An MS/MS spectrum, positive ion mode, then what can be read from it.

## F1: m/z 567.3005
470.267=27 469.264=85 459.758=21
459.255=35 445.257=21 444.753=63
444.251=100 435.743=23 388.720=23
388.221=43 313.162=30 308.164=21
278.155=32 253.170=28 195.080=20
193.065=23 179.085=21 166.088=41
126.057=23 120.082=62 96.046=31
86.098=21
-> Fragments with one fitting formula: 86.098 C5H12N+. Possible markers: 86.098 (leucine or isoleucine immonium). Formula: undetermined. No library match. Elutes at 4.4 min.

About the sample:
Source given for the study: food metagenome
Instrument: maXis
Preparation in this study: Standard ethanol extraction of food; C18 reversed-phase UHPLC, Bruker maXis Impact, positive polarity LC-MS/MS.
Material: Sour_cream
Method: C18 RP-UHPLC, maXis Impact, positive LC-MS/MS
Extract: ethanol
Project: GFOP - Food - Plate13 complex
MassIVE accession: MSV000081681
